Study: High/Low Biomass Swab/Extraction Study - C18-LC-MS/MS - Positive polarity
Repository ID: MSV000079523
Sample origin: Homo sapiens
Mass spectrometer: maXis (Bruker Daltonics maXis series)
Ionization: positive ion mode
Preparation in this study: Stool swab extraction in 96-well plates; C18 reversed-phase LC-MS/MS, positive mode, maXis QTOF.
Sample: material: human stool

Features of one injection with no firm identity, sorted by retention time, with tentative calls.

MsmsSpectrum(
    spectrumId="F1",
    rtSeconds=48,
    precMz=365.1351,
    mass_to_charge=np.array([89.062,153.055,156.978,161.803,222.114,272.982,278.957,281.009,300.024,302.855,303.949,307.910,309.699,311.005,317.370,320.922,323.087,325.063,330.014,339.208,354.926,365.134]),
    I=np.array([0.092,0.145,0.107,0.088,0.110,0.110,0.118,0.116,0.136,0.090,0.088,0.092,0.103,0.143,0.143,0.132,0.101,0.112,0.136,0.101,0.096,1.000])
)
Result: Composition C20H22NaO5+; not identified further. Another ion of the same compound would help confirm this. Much of the strong signal is not assigned to this ion.

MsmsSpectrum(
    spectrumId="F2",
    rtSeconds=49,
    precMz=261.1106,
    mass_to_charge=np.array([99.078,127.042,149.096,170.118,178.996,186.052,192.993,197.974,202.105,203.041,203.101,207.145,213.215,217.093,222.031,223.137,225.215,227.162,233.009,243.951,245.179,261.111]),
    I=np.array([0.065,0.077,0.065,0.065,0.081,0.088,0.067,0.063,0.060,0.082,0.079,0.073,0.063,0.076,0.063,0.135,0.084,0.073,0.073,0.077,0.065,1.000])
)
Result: Ion formula probably C13H18NaO4+. Another ion of the same compound would help confirm this.

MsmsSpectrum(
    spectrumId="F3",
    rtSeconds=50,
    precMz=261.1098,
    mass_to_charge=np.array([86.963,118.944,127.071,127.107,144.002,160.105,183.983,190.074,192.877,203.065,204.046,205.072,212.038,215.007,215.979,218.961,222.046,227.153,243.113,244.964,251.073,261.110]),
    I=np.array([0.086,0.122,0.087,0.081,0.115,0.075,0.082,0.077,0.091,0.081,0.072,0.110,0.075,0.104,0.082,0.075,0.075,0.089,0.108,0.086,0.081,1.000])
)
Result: Ion formula probably C13H18NaO4+. Another ion of the same compound would help confirm this.

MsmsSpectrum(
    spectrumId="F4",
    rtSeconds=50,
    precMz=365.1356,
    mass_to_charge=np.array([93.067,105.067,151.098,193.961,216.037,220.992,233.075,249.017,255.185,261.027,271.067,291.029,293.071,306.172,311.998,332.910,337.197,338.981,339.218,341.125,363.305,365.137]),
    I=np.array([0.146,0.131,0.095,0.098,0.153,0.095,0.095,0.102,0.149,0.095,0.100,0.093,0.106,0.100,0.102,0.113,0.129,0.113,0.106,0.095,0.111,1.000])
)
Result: Composition C20H22NaO5+; not identified further. Another ion of the same compound would help confirm this.

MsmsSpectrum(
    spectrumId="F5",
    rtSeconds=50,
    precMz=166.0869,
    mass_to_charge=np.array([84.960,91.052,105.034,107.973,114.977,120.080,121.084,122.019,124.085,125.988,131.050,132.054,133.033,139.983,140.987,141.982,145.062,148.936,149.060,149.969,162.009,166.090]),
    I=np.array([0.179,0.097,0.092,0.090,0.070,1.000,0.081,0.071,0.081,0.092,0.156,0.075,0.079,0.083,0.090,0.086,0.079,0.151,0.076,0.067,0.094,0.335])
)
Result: C9H12NO2+; most likely C9H11NO2 as [M+H]+. No structure assigned. Confidence 0.90.
Assigned peaks: m/z 149.060 C9H9O2+ (NH3 lost) | m/z 131.050 C9H7O+ (H2O + NH3 lost) | m/z 120.080 C8H10N+ (CH2O2 lost) | m/z 105.034 C7H5O+ (C2H7NO lost)

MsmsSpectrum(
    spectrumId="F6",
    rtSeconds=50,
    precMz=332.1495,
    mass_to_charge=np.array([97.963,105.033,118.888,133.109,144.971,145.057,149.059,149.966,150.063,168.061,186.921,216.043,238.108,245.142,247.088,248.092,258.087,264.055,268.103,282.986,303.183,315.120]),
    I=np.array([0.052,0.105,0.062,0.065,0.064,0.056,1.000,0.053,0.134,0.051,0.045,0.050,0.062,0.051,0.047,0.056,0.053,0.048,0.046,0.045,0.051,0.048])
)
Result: Ion formula probably C18H22NO5+. Confidence 0.80.
Assigned peaks: m/z 315.120 C18H19O5+ (NH3 lost) | m/z 248.092 C13H14NO4+ (C5H8O lost) | m/z 238.108 C12H16NO4+ (C6H6O lost) | m/z 149.059 C9H9O2+ | m/z 105.033 C7H5O+

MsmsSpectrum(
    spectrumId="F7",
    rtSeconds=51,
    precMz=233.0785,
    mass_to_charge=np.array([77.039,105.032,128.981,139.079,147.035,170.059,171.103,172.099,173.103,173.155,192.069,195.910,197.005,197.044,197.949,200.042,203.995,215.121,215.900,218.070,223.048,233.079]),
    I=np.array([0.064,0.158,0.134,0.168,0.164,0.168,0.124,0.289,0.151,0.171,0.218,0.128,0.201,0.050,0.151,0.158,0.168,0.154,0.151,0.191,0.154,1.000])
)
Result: Ion formula probably C11H14NaO4+. Another ion of the same compound would help confirm this. Much of the strong signal is not assigned to this ion.

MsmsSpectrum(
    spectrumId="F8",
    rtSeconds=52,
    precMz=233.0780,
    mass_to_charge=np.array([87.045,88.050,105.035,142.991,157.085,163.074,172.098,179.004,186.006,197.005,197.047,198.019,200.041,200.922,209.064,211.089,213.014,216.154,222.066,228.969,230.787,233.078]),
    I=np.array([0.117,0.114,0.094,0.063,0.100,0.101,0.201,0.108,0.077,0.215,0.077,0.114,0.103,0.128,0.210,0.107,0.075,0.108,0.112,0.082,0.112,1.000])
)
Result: Ion formula probably C11H14NaO4+. Another ion of the same compound would help confirm this. Much of the strong signal is not assigned to this ion.

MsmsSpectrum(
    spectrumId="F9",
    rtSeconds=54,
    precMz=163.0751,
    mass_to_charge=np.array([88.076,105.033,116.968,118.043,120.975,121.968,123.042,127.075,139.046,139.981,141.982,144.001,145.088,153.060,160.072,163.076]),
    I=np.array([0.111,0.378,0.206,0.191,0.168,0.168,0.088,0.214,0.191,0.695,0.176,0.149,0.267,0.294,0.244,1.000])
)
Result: Ion formula probably C10H11O2+. This scan alone may not settle the call. Much of the strong signal is not assigned to this ion.

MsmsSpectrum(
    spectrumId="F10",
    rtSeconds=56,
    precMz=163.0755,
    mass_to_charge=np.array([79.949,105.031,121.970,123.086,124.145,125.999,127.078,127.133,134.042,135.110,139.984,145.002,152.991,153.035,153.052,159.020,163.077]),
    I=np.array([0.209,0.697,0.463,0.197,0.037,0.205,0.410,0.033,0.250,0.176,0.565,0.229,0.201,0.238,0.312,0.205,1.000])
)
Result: Ion formula probably C10H11O2+. This scan alone may not settle the call. Much of the strong signal is not assigned to this ion.

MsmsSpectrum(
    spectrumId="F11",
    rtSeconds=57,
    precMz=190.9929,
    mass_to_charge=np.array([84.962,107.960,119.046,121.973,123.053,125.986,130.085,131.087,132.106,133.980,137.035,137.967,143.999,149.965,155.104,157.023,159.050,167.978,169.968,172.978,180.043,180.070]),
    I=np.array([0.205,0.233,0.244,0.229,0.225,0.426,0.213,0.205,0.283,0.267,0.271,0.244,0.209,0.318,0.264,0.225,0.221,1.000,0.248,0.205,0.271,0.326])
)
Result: No confident match or formula.

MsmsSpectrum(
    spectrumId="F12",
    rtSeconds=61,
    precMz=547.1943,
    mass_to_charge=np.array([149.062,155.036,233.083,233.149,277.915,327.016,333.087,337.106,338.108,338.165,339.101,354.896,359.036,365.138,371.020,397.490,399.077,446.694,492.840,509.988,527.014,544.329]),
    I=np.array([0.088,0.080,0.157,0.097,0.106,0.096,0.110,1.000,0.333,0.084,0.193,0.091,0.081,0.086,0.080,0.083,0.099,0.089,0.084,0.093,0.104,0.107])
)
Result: Candidate ion formulas, none certain: C26H31N2O11+ (score 0.08, explains 62%).

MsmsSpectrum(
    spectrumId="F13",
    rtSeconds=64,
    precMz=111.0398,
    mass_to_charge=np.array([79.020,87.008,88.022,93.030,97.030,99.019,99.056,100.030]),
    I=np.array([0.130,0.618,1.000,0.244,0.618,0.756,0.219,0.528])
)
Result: Unassigned.

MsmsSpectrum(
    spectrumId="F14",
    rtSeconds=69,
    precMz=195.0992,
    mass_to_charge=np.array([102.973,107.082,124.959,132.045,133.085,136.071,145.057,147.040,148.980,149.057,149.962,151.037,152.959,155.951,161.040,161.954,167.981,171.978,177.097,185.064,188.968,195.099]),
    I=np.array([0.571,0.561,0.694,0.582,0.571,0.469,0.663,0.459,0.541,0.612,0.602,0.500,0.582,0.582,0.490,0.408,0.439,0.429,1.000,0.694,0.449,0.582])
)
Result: Ion formula probably C9H16NaO3+. Another ion of the same compound would help confirm this. Much of the strong signal is not assigned to this ion.

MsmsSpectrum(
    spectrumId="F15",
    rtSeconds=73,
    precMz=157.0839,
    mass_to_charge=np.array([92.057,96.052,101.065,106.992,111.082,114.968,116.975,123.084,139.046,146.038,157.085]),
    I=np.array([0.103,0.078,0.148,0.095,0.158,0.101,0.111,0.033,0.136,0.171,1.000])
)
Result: Composition C6H14NaO3+; not identified further. Another ion of the same compound would help confirm this.
